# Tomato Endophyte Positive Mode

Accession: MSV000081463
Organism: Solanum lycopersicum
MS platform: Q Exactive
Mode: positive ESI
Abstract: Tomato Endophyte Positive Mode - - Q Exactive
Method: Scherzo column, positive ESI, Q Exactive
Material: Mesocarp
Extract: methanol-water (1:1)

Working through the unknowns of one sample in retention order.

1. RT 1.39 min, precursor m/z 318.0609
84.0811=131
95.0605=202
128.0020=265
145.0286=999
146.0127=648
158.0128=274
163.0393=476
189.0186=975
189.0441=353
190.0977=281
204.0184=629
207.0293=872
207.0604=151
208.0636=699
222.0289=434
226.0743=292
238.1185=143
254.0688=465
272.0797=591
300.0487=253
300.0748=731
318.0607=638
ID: Neutral losses: C5H7NO3 to 189.0186. Small ions: 95.0605 C5H7N2+, 84.0811 C5H10N+.

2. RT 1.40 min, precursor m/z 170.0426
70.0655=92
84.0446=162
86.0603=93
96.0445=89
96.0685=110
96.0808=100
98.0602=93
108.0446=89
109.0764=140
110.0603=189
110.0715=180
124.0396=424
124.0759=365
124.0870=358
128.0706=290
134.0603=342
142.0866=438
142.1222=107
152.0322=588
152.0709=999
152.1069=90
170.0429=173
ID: Ion formula C5H9NNaO4+; adduct and structure open. Some main peaks are unassigned, so the spectrum may be mixed.

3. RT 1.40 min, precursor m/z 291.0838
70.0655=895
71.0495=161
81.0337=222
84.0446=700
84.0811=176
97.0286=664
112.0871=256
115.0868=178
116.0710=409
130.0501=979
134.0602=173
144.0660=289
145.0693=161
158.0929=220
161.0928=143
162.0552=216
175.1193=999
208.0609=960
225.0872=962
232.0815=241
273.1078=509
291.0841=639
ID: Small ions: 144.0660 C6H10NO3+, 130.0501 C5H8NO3+, 116.0710 C5H10NO2+, 115.0868 C5H11N2O+, 112.0871 C5H10N3+, 97.0286 C5H5O2+, 84.0811 C5H10N+, 84.0446 C4H6NO+, 81.0337 C5H5O+, 71.0495 C4H7O+, 70.0655 C4H8N+. Possible markers: 84.0811 (lysine or pipecolate immonium), 84.0446 (glutamate or glutamine fragment), 70.0655 (proline immonium).

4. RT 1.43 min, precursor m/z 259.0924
81.0338=12
84.0446=999 "C4H6NO+"
84.0809=113 "C5H10N+"
87.0555=11
102.0551=90 "C4H8NO2+"
108.0445=11
129.0658=16
130.0500=353 "C5H8NO3+"
148.0606=150 "C5H10NO4+"
150.0552=11
167.0818=32
194.0451=15
195.0767=52 "C9H11N2O3+ (loss of CH2O2 + H2O)"
195.1134=17
211.0719=24
213.0880=32
213.1236=55
223.0725=15
241.0822=136 "C10H13N2O5+ (loss of H2O)"
259.0927=55 "C10H15N2O6+ precursor"
ID: Tentatively Glu-glu, NC(CCC(=O)O)C(=O)NC(CCC(=O)O)C(=O)O or a related isomer (C10H16N2O7, [M+H-H2O]+). (p = 0.52).
Ranked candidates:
  0.33 Glu-glu, NC(CCC(=O)O)C(=O)NC(CCC(=O)O)C(=O)O as [M+H-H2O]+
  0.17 PyroGlu-Glu, O=C(O)CCC(NC(=O)C1CCC(=O)N1)C(=O)O as [M+H]+
  0.08 .gamma.-Glutamyl-L-glutamic Acid, NC(CCC(=O)NC(CCC(=O)O)C(=O)O)C(=O)O as [M+H-H2O]+
  0.42 not listed

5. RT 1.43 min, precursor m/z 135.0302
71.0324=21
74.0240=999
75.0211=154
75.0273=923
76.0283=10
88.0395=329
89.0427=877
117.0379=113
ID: Ion formula probably C5H3N4O+. This ion alone may not settle the call. Some main peaks are unassigned, so the spectrum may be mixed.

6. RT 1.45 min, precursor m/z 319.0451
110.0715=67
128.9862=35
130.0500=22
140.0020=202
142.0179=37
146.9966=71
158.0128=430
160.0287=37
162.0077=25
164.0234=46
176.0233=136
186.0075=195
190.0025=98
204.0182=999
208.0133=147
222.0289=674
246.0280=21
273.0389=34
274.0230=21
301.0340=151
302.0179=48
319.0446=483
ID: Likely metal adduct ion. (p = 0.65)

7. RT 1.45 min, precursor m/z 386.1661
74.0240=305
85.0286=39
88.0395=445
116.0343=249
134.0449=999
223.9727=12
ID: Small ions: 116.0343 C4H6NO3+, 88.0395 C3H6NO2+, 74.0240 C2H4NO2+.

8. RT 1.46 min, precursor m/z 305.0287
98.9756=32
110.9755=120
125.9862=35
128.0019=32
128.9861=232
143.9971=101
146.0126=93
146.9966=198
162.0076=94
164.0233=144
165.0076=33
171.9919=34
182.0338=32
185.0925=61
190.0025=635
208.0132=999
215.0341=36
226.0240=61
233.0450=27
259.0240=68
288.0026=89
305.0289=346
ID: Likely metal adduct ion. (p = 0.67)

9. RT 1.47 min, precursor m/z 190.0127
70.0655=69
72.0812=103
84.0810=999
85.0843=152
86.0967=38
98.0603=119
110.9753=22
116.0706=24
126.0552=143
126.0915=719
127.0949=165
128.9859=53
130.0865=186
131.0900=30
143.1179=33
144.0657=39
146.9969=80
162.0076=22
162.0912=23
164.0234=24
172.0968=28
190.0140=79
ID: Ion formula probably C5H5KN5O+. This ion alone may not settle the call. Some main peaks are unassigned, so the spectrum may be mixed.

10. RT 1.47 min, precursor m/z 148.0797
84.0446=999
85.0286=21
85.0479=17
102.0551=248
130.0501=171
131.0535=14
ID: Likely Glutamine, NC(=O)CCC(N)C(=O)O (C5H10N2O3, [M+H]+). The selected precursor is its M+1 isotope peak. (p = 0.83)

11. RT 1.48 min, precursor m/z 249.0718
70.0291=75 "C3H4NO+"
72.0811=85 "C4H10N+"
74.0240=102 "C2H4NO2+"
74.0604=55 "C3H8NO+"
88.0395=999 "C3H6NO2+"
116.0344=111 "C4H6NO3+"
120.0658=74 "C4H10NO3+"
124.0395=172 "C6H6NO2+"
126.0188=66 "C5H4NO3+"
134.0449=507 "C4H8NO4+"
143.0453=98 "C5H7N2O3+"
150.0189=114 "C7H4NO3+ (loss of CH9NO4)"
168.0294=138 "C7H6NO4+ (loss of CH7NO3)"
171.0404=85 "C6H7N2O4+ (loss of C2H6O3)"
185.0561=115 "C7H9N2O4+ (loss of CH2O2 + H2O)"
189.0509=132 "C6H9N2O5+ (loss of C2H4O2)"
196.0241=53 "C8H6NO5+ (loss of 2 H2O + NH3)"
204.1024=59
213.0510=68 "C8H9N2O5+ (loss of 2 H2O)"
214.0350=186 "C8H8NO6+ (loss of H2O + NH3)"
231.0617=93 "C8H11N2O6+ (loss of H2O)"
249.0719=99 "C8H13N2O7+ precursor"
ID: Tentatively Aspartyl-Aspartate, NC(CC(=O)O)C(=O)NC(CC(=O)O)C(=O)O or a related isomer (C8H12N2O7, [M+H]+). Class: Carboxylic acids and derivatives. (p = 0.59).
Ranked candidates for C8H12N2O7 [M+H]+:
  0.59 Aspartyl-Aspartate, NC(CC(=O)O)C(=O)NC(CC(=O)O)C(=O)O
  0.41 not listed

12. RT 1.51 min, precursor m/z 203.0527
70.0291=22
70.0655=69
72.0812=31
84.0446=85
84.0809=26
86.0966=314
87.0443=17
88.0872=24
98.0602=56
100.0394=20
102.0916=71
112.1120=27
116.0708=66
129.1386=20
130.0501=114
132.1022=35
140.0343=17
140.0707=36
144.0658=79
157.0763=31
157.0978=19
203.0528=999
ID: Small ions: 157.0763 C10H9N2+, 130.0501 C5H8NO3+, 100.0394 C4H6NO2+, 98.0602 C5H8NO+, 87.0443 C4H7O2+, 84.0446 C4H6NO+, 70.0291 C3H4NO+. Possible markers: 84.0446 (glutamate or glutamine fragment).

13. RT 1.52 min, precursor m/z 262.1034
70.0291=23
74.0240=97 "C2H4NO2+"
84.0446=395 "C4H6NO+"
87.0555=500 "C3H7N2O+"
88.0395=83 "C3H6NO2+"
102.0552=10
116.0344=85 "C4H6NO3+ (*C(CC(N)=O)C(=O)O)"
130.0501=127 "C5H8NO3+ (*C(=O)CCC(N)C(=O)O)"
133.0610=999 "C4H9N2O3+ (*NC(CC(N)=O)C(=O)O)"
154.0499=22
156.0656=12
180.0662=11
181.0611=11
182.0450=68 "C8H8NO4+ (loss of CH8N2O2)"
199.0715=48 "C8H11N2O4+ (loss of CH5NO2)"
227.0667=13
245.0771=45 "C9H13N2O6+ (loss of NH3)"
262.1039=60 "C9H16N3O6+ precursor"
ID: Likely gamma-Glutamylasparagine, NC(=O)CC(NC(=O)CCC(N)C(=O)O)C(=O)O (C9H15N3O6, [M+H]+). (p = 0.72).
Ranked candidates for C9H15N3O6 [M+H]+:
  0.72 gamma-Glutamylasparagine, NC(=O)CC(NC(=O)CCC(N)C(=O)O)C(=O)O
  0.03 glu-asn, NC(=O)CC(NC(=O)C(N)CCC(=O)O)C(=O)O
  0.25 not listed

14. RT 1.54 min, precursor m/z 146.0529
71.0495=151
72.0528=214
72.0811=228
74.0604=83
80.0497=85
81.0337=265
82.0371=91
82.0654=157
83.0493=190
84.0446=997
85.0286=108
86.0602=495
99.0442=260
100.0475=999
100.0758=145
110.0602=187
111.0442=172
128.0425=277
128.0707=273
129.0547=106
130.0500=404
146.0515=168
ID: Ion formula C6H9O4+; adduct and structure open. The selected precursor is its M+1 isotope peak.

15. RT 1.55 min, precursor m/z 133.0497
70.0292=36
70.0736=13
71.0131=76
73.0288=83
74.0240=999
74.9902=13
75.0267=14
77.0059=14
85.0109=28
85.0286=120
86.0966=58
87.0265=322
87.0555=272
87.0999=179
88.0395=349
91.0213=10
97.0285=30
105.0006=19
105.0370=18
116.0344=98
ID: Ion formula C5H9O4+; adduct and structure open. A better scan would help confirm this. Some main peaks are unassigned, so the spectrum may be mixed.

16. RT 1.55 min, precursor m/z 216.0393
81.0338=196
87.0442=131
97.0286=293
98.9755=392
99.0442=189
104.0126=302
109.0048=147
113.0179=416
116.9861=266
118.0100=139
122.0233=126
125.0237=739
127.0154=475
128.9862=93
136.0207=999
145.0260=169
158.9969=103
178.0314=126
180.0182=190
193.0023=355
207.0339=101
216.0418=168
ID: Neutral losses: 2 H2O to 180.0182. Small ions: 125.0237 C6H5O3+, 97.0286 C5H5O2+, 81.0338 C5H5O+.

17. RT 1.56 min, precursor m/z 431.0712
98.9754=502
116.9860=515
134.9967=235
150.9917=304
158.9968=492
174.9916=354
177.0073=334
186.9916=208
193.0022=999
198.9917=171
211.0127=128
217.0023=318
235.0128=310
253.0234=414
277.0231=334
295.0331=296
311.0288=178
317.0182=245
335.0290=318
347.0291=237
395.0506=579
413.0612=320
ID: Neutral losses: H2O to 413.0612, 2 H2O to 395.0506.

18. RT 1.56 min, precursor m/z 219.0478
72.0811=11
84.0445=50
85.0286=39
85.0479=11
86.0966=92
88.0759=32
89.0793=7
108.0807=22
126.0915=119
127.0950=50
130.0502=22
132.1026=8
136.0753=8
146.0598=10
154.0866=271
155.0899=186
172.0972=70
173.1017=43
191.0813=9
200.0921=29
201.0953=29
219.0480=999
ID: Small ions: 84.0445 C4H6NO+. Possible markers: 84.0445 (glutamate or glutamine fragment).

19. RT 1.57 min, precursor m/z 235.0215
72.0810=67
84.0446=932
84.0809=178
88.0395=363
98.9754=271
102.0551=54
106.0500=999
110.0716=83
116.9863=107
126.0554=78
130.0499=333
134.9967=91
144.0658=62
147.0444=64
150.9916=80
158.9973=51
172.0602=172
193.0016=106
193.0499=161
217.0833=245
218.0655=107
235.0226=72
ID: Small ions: 130.0499 C5H8NO3+, 106.0500 C3H8NO3+, 102.0551 C4H8NO2+, 88.0395 C3H6NO2+, 84.0446 C4H6NO+. Possible markers: 84.0446 (glutamate or glutamine fragment).

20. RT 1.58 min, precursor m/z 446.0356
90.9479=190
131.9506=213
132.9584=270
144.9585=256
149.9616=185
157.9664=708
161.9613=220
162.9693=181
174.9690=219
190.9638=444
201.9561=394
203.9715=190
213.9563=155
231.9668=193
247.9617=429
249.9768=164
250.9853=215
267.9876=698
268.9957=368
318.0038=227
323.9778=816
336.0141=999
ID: Likely inorganic or metal-containing ion. (p = 0.80)

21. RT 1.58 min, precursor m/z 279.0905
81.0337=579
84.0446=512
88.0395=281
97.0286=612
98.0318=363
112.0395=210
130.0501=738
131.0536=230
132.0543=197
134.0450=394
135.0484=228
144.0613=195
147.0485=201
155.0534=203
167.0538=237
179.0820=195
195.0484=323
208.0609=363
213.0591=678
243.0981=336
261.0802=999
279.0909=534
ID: Ion formula C10H16NO8+; adduct and structure open. The selected precursor is its M+1 isotope peak.

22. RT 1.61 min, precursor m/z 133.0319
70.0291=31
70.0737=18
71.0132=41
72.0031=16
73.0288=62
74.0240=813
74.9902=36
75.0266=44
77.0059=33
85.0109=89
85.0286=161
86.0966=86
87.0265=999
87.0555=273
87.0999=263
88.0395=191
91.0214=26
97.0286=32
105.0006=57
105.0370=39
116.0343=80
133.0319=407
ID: C5H9O2S+; most likely C5H8O2S as [M+H]+. No structure assigned.
